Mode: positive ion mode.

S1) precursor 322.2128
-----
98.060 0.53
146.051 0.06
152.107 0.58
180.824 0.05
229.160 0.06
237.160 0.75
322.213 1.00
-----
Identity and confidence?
Ion C17H28N3O3+, likely [M+H]+ of C17H27N3O3; structure open. Retention time: 150 s.
Peak formulas, by exact mass: 322.213 C17H28N3O3+ (precursor) | 237.160 C13H21N2O2+ | 229.160 C16H21O+ | 152.107 C9H14NO+ | 98.060 C5H8NO+

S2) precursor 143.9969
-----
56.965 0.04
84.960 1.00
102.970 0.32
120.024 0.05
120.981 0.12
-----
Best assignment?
Reads as calcium adduct ion (CaC4H5N2Na+). Retention time: 235 s.

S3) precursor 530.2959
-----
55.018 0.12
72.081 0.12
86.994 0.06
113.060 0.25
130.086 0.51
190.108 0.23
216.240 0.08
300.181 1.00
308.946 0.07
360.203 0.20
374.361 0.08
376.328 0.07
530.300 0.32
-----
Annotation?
Candidate ion formulas, none certain: C26H44NO10+ (score 0.81, explains 74%). Assuming C26H44NO10+: peaks explained: 360.203 C17H30NO7+, 300.181 C15H26NO5+, 190.108 C8H16NO4+, 113.060 C6H9O2+, 55.018 C3H3O+. Retention time: 271 s.

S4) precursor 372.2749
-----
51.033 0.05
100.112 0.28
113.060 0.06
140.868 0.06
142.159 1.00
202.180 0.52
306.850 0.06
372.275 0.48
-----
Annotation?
Ion formula probably C20H38NO5+. Retention time: 266 s.
Peak formulas, by exact mass: 372.275 C20H38NO5+ (precursor) | 202.180 C11H24NO2+ | 142.159 C9H20N+ | 113.060 C6H9O2+ | 100.112 C6H14N+

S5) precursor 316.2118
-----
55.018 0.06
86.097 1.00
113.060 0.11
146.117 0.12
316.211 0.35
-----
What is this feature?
Ion C16H30NO5+, likely [M+H]+ of C16H29NO5; structure open. Likely class: Carboxylic acids and derivatives. A better scan would help confirm this. Retention time: 177 s.
Peak formulas, by exact mass: 316.211 C16H30NO5+ (precursor) | 146.117 C7H16NO2+ | 113.060 C6H9O2+ | 86.097 C5H12N+ | 55.018 C3H3O+

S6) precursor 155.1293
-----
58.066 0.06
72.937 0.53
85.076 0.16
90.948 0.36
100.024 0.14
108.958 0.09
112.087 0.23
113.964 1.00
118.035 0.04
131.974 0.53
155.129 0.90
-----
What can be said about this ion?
Ion formula probably C7H15N4+. This ion alone may not settle the call. Much of the strong signal is not assigned to this ion. Retention time: 20 s.

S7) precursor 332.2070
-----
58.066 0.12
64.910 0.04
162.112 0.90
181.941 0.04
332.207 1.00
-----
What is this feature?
Candidate ion formulas, none certain: C16H30NO6+ (score 0.68, explains 70%). Assuming C16H30NO6+: fragment formulas: 162.112 C7H16NO3+, 58.066 C3H8N+. Retention time: 160 s.

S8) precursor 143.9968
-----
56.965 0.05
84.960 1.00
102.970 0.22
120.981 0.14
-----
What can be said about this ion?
Reads as calcium adduct ion (CaC4H5N2Na+). Retention time: 192 s.

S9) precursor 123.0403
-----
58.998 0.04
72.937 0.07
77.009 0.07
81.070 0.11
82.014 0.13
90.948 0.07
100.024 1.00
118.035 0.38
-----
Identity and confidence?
Reads as magnesium adduct ion (MgC4H7N2O+). Retention time: 17 s.

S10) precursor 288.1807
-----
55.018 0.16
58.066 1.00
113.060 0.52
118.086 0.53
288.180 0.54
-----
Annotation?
Ion formula probably C14H26NO5+. Retention time: 161 s.
Peak formulas, by exact mass: 288.180 C14H26NO5+ (precursor) | 118.086 C5H12NO2+ | 113.060 C6H9O2+ | 58.066 C3H8N+ | 55.018 C3H3O+

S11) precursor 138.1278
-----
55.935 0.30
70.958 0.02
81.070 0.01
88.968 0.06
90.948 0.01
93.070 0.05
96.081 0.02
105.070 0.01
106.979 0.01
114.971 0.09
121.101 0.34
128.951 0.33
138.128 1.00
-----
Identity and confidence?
Composition C9H16N+; not identified further. Retention time: 45 s.

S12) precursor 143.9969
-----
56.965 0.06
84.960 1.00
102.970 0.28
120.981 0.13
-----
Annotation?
Reads as calcium adduct ion (CaC4H5N2Na+). Retention time: 18 s.

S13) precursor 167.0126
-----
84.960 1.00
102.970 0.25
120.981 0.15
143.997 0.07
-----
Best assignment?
Likely inorganic or metal-containing ion. Retention time: 265 s.

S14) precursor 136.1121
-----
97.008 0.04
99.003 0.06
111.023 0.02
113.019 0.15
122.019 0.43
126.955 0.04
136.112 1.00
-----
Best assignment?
Ion formula probably C9H14N+. Retention time: 23 s.

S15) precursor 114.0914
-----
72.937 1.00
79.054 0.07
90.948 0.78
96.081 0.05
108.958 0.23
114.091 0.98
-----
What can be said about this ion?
Ion formula probably C6H12NO+. Much of the strong signal is not assigned to this ion. Retention time: 54 s.

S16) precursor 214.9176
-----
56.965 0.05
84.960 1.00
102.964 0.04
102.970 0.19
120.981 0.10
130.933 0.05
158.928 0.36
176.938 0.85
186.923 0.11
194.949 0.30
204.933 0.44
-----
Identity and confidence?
Likely inorganic or metal-containing ion. Retention time: 18 s.

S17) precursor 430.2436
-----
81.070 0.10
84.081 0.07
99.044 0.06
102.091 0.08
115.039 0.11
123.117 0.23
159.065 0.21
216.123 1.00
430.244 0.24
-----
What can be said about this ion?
Likely COC(=O)CCC(=O)OCCN1C(C)(C)CC(OC(=O)CCC(=O)OC)CC1(C)C (C21H35NO8, [M+H]+). Likely class: Carboxylic acids and derivatives. Retention time: 189 s.
Peak formulas, by exact mass: 430.244 C21H36NO8+ (precursor) | 216.123 C10H18NO4+ | 159.065 C7H11O4+ (*CCOC(=O)CCC(=O)OC) | 123.117 C9H15+ | 115.039 C5H7O3+ (*C(=O)CCC(=O)OC) | 102.091 C5H12NO+ | 99.044 C5H7O2+ | 84.081 C5H10N+ tetrahydropyridinium (piperidine type) | 81.070 C6H9+
Candidates for C21H35NO8 [M+H]+, with the chance of each: 0.77 COC(=O)CCC(=O)OCCN1C(C)(C)CC(OC(=O)CCC(=O)OC)CC1(C)C | 0.23 not listed

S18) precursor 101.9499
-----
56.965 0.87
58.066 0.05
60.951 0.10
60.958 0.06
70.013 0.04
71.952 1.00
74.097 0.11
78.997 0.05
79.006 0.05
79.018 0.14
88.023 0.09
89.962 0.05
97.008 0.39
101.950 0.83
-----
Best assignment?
Reads as calcium adduct ion (CaNO3+). Retention time: 19 s.

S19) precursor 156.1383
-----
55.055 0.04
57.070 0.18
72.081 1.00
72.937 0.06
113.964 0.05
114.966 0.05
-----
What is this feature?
Ion C9H18NO+, likely [M+H]+ of C9H17NO; structure open. Retention time: 200 s.
Peak formulas, by exact mass: 72.081 C4H10N+ | 57.070 C4H9+ | 55.055 C4H7+

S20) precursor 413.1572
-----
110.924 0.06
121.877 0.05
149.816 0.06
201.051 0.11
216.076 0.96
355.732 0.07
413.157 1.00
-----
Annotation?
Ion formula probably C21H26NaO7+. Retention time: 276 s.
Peak formulas, by exact mass: 413.157 C21H26NaO7+ (precursor) | 216.076 C11H13NaO3+• | 201.051 C10H10NaO3+
Candidates for C21H26O7 [M+Na]+, with the chance of each: 0.04 C=CCc1cc(OC)c(OC(C)C(O)c2ccc(O)c(OC)c2O)c(OC)c1 (in silico) | 0.03 C=CCc1cc(OC)c(OC(C)C(O)c2cc(OC)c(O)cc2O)c(OC)c1 (in silico) | 0.03 CC=Cc1cc(OC)c(OC(C)C(O)c2cc(O)c(O)c(OC)c2)c(OC)c1 (in silico) | 0.03 CC=Cc1cc(OC)c(OC(C)C(O)c2ccc(OC)c(O)c2O)c(OC)c1 (in silico) | 0.87 not listed

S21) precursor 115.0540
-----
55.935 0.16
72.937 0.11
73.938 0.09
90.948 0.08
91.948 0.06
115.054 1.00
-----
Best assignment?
Likely inorganic or metal-containing ion. Retention time: 265 s.

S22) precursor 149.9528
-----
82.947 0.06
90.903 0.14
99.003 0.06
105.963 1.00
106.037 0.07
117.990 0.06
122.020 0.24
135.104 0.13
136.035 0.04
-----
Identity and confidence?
Likely inorganic or metal-containing ion. A better scan would help confirm this. Retention time: 18 s.

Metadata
Source given for the study: environmental samples
Instrument: Q Exactive
Method: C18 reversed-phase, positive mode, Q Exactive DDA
Material: soil
Project: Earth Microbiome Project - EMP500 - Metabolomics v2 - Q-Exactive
